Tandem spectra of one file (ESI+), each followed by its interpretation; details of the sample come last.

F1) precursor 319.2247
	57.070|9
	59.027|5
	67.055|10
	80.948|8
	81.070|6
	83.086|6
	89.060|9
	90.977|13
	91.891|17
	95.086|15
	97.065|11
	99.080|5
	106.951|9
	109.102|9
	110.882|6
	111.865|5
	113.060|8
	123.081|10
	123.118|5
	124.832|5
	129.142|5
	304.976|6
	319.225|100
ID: Composition C18H32NaO3+; not identified further. Another ion of the same compound would help confirm this. (p = 0.98). tR 5.8 min.
Peak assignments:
- 319.225 C18H32NaO3+ (precursor)
- 123.118 C9H15+
- 123.081 C8H11O+
- 113.060 C6H9O2+
- 109.102 C8H13+
- 99.080 C6H11O+
- 97.065 C6H9O+
- 95.086 C7H11+
- 83.086 C6H11+
- 81.070 C6H9+
- 67.055 C5H7+
- 57.070 C4H9+

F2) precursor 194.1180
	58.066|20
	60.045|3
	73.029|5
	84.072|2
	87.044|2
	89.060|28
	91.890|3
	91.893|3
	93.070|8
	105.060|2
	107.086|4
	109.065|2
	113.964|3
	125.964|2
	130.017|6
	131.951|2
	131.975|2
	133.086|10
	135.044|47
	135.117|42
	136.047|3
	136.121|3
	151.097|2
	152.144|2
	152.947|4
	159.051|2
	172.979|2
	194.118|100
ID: Best ion formula, uncertain: C11H16NO2+. (p = 0.80). tR 5.8 min.
Candidates, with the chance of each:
- (3-carboxyphenyl)methyl-trimethylazanium, C[N+](C)(C)Cc1cccc(C(=O)O)c1 as [M]+ (0.30)
- (4-carboxyphenyl)methyl-trimethylazanium, C[N+](C)(C)Cc1ccc(C(=O)O)cc1 as [M]+ (0.17)
- 1,3-Benzodioxolylbutanamine, CCC(N)Cc1ccc2c(c1)OCO2 as [M+H]+ (0.07)
- none of these (0.46)
Peak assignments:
- 194.118 C11H16NO2+ (precursor)
- 135.117 C10H15+ (CHNO2 lost)
- 135.044 C8H7O2+ (C3H9N lost)
- 109.065 C7H9O+ (C4H7NO lost)
- 107.086 C8H11+ (C3H5NO2 lost)
- 93.070 C7H9+
- 73.029 C3H5O2+
- 60.045 C2H6NO+
- 58.066 C3H8N+

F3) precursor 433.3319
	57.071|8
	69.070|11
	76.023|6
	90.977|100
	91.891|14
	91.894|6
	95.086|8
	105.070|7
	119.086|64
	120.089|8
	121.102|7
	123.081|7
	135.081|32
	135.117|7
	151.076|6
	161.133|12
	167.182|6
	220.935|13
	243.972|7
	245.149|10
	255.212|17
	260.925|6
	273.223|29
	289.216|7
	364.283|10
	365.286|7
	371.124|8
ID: Best ion formula, uncertain: C27H45O4+. (p = 0.84). tR 5.8 min.
Peak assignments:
- 365.286 C26H37O+ (CH8O3 lost)
- 289.216 C19H29O2+
- 273.223 C19H29O+
- 255.212 C19H27+
- 161.133 C12H17+
- 151.076 C9H11O2+
- 135.117 C10H15+
- 135.081 C9H11O+
- 123.081 C8H11O+
- 121.102 C9H13+
- 119.086 C9H11+
- 105.070 C8H9+
- 95.086 C7H11+
- 69.070 C5H9+
- 57.071 C4H9+

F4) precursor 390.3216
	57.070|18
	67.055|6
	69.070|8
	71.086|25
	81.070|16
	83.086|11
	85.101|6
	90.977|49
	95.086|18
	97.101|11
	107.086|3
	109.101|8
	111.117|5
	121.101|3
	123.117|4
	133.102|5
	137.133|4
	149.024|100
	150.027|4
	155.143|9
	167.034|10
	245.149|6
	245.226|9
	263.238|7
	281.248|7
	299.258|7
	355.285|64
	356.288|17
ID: Ion C21H44NO5+, likely [M+NH4]+ of C21H40O5; structure open. tR 5.8 min.

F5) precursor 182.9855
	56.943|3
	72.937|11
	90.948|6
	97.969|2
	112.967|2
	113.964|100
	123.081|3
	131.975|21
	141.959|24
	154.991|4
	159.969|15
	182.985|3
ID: Likely inorganic or metal-containing ion. (p = 0.80). tR 5.8 min.

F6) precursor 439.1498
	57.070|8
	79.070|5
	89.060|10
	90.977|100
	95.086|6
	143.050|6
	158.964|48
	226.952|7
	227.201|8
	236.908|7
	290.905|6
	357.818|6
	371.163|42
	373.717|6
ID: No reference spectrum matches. No formula scored well. By mass alone: 95.086 C7H11+, 89.060 C4H9O2+, 57.070 C4H9+. tR 5.8 min.

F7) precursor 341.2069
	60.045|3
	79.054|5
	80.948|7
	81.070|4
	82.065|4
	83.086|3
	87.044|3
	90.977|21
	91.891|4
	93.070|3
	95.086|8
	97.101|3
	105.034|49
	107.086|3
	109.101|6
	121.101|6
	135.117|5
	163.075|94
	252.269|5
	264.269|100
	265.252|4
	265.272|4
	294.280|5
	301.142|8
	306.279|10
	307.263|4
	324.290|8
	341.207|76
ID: Best ion formula, uncertain: C17H29N2O5+. This spectrum alone may not be enough to confirm it. (p = 0.58). tR 5.8 min.
Candidates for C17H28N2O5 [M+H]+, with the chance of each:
- Perindoprilat, CCCC(NC(C)C(=O)N1C(C(=O)O)CC2CCCCC21)C(=O)O (0.53)
- none of these (0.47)
Peak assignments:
- 341.207 C17H29N2O5+ (precursor)
- 163.075 C10H11O2+
- 135.117 C10H15+
- 121.101 C9H13+
- 109.101 C8H13+
- 105.034 C7H5O+
- 95.086 C7H11+
- 81.070 C6H9+
- 79.054 C6H7+

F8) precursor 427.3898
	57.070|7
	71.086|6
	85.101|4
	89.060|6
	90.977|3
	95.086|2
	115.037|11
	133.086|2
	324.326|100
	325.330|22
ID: [M+H]+ of C25H50N2O3; probably carboxymethyl-dimethyl-[3-(octadecanoylamino)propyl]azanium, CCCCCCCCCCCCCCCCCC(=O)NCCC[N+](C)(C)CC(=O)[O-] or a near isomer. (p = 0.79). tR 5.8 min.
Candidates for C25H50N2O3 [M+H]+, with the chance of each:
- carboxymethyl-dimethyl-[3-(octadecanoylamino)propyl]azanium, CCCCCCCCCCCCCCCCCC(=O)NCCC[N+](C)(C)CC(=O)[O-] (0.79)
- none of these (0.21)
Peak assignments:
- 324.326 C21H42NO+
- 85.101 C6H13+
- 71.086 C5H11+
- 57.070 C4H9+

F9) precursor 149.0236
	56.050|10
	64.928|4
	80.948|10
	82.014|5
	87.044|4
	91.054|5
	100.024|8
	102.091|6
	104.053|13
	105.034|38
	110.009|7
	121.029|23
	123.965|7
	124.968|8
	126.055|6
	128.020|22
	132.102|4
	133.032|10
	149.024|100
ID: Composition C8H5O3+; not identified further. This scan alone may not settle the call. tR 5.8 min.

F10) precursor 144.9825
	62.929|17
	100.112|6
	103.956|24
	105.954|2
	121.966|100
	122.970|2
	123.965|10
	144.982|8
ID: Likely inorganic or metal-containing ion. (p = 0.80). tR 5.8 min.

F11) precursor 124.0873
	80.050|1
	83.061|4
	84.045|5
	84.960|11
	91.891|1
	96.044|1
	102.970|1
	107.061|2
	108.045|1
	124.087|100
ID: Best ion formula, uncertain: C6H10N3+. This spectrum alone may not be enough to confirm it. tR 5.8 min.

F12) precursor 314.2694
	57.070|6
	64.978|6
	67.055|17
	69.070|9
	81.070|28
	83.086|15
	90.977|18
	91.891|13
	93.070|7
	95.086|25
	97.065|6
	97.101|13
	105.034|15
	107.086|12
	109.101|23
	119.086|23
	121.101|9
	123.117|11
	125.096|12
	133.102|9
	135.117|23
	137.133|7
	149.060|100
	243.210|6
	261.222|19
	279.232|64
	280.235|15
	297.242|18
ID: Composition C18H36NO3+; not identified further. (p = 1.00). tR 5.9 min.
Peak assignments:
- 297.242 C18H33O3+ (NH3 lost)
- 279.232 C18H31O2+ (H2O + NH3 lost)
- 261.222 C18H29O+ (2 H2O + NH3 lost)
- 243.210 C18H27+ (H9NO3 lost)
- 137.133 C10H17+
- 135.117 C10H15+
- 133.102 C10H13+
- 125.096 C8H13O+
- 123.117 C9H15+
- 121.101 C9H13+
- 119.086 C9H11+
- 109.101 C8H13+
- 107.086 C8H11+
- 105.034 C7H5O+
- 97.101 C7H13+
- 97.065 C6H9O+
- 95.086 C7H11+
- 93.070 C7H9+
- 83.086 C6H11+
- 81.070 C6H9+
- 69.070 C5H9+
- 67.055 C5H7+
- 57.070 C4H9+

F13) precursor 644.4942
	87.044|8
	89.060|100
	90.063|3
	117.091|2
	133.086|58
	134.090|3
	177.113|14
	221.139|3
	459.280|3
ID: Ion C32H70NO11+, likely [M+NH4]+ of C32H66O11; structure open. (p = 0.89). tR 5.9 min.
Candidates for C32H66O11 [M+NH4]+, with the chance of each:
- CCCCCCCCCCCCOCCOCCOCCOCCOCCOCCOCCOCCOCCOCCO (0.37)
- CC(C)CC(C)CC(CC(C)C)OCCOCCOCCOCCOCCOCCOCCOCCOCCOCCO (0.06)
- CCCCCCCCCCC(C)OCCOCCOCCOCCOCCOCCOCCOCCOCCOCCO (in silico) (0.04)
- none of these (0.53)
Peak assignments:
- 177.113 C8H17O4+
- 133.086 C6H13O3+
- 89.060 C4H9O2+
- 87.044 C4H7O2+

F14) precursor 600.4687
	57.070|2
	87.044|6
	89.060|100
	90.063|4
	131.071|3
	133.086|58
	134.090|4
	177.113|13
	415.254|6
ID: [M+NH4]+ of C30H62O10; probably Polidocanol, CCCCCCCCCCCCOCCOCCOCCOCCOCCOCCOCCOCCOCCO or a near isomer. Likely class: Organooxygen compounds. (p = 0.86). tR 5.9 min.
Candidates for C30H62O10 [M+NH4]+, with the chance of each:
- Polidocanol, CCCCCCCCCCCCOCCOCCOCCOCCOCCOCCOCCOCCOCCO (0.86)
- none of these (0.14)
Peak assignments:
- 415.254 C18H39O10+
- 177.113 C8H17O4+
- 133.086 C6H13O3+
- 89.060 C4H9O2+
- 87.044 C4H7O2+

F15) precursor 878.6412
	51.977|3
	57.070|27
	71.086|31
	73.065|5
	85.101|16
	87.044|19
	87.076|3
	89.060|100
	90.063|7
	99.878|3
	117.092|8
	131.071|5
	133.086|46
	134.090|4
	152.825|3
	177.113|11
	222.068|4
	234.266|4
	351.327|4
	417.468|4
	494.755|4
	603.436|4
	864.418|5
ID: [M+NH4]+ of C43H88O16; a weak lead is CCCCCCCCCCCCCOCCOCCOCCOCCOCCOCCOCCOCCOCCOCCOCCOCCOCCOCCOCCO or something close to it. (p = 0.51). tR 5.9 min.
Candidates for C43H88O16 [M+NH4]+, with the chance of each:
- CCCCCCCCCCCCCOCCOCCOCCOCCOCCOCCOCCOCCOCCOCCOCCOCCOCCOCCOCCO (0.28)
- CC(C)CCCCCCCCCCOCCOCCOCCOCCOCCOCCOCCOCCOCCOCCOCCOCCOCCOCCOCCO (0.07)
- none of these (0.65)
Peak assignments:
- 351.327 C23H43O2+
- 177.113 C8H17O4+
- 133.086 C6H13O3+
- 131.071 C6H11O3+
- 117.092 C6H13O2+
- 89.060 C4H9O2+
- 87.044 C4H7O2+
- 85.101 C6H13+
- 73.065 C4H9O+
- 71.086 C5H11+
- 57.070 C4H9+

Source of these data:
Species: Homo sapiens
Instrument: Q Exactive
Study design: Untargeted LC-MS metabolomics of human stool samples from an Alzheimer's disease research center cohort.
This injection: material: stool
Study: U19 Stanford ADRC Samples
